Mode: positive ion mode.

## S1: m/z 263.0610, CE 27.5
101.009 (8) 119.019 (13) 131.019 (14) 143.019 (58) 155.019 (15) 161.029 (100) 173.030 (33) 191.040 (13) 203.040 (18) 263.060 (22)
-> Neutral losses: C2H4O2 to 203.040, C5H8O4 to 131.019.

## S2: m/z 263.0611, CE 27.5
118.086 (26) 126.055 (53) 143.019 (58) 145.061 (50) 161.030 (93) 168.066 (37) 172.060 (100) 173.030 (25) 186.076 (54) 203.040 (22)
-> Neutral losses: C2H4O2 to 203.040.

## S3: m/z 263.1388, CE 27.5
202.087 (7)(C12H12NO2+ (loss of C2H7NO)) 204.102 (100)(C12H14NO2+ (loss of C2H5NO)) 245.128 (37)(C14H17N2O2+ (loss of H2O)) 263.139 (86)(precursor)
-> Likely formula C14H18N2O3 ([M+H]+, ion C14H19N2O3+). Estimated probability 0.82.

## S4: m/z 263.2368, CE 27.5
67.055 (71)(C5H7+) 81.071 (87)(C6H9+) 93.071 (19)(C7H9+) 95.086 (85)(C7H11+) 109.102 (53)(C8H13+) 121.102 (18)(C9H13+) 123.117 (21)(C9H15+) 133.102 (17)(C10H13+) 245.226 (33)(C18H29+ (loss of H2O)) 263.237 (100)(precursor)
-> Ion formula C18H31O+; adduct and structure open. Estimated probability 1.00.

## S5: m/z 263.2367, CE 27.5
67.055 (58)(C5H7+) 81.071 (72)(C6H9+) 93.070 (25)(C7H9+) 95.086 (62)(C7H11+) 109.101 (38)(C8H13+) 123.044 (58) 133.101 (27)(C10H13+) 147.117 (24)(C11H15+) 245.226 (30)(C18H29+ (loss of H2O)) 263.237 (100)(precursor)
-> Ion formula C18H31O+; adduct and structure open. Class: Fatty Acyls. Estimated probability 1.00.

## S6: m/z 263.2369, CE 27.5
67.055 (72)(C5H7+) 69.071 (40)(C5H9+) 81.071 (100)(C6H9+) 93.070 (48)(C7H9+) 95.086 (94)(C7H11+) 109.102 (52)(C8H13+) 121.101 (33)(C9H13+) 133.102 (32)(C10H13+) 245.225 (40) 263.237 (98)(precursor)
-> Ion formula C18H31O+; adduct and structure open. Class: Fatty Acyls. Estimated probability 1.00.

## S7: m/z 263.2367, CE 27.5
67.055 (54)(C5H7+) 81.071 (77)(C6H9+) 93.070 (26)(C7H9+) 95.086 (73)(C7H11+) 107.086 (20)(C8H11+) 109.102 (46)(C8H13+) 121.101 (20)(C9H13+) 133.101 (20)(C10H13+) 245.226 (33)(C18H29+ (loss of H2O)) 263.237 (100)(precursor)
-> Ion formula C18H31O+; adduct and structure open. Class: Fatty Acyls. Estimated probability 1.00.

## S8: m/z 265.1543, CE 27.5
55.055 (8)(C4H7+) 67.055 (9)(C5H7+) 72.082 (100)(C4H10N+) 85.029 (11)(C4H5O2+) 85.065 (30)(C5H9O+) 120.081 (12)(C8H10N+) 166.086 (10)(C9H12NO2+ (loss of C5H9NO)) 247.174 (4) 265.155 (7)(precursor)
-> [M+H]+ of C14H20N2O3; probably Valylphenylalanine, CC(C)C(N)C(=O)NC(Cc1ccccc1)C(=O)O or a near isomer. Class: Carboxylic acids and derivatives. Estimated probability 0.73.
Possible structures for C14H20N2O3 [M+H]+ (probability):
  Valylphenylalanine, CC(C)C(N)C(=O)NC(Cc1ccccc1)C(=O)O 73%
  other 27%

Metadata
Source given for the study: Coptis chinensis
Instrument: Q Exactive
Data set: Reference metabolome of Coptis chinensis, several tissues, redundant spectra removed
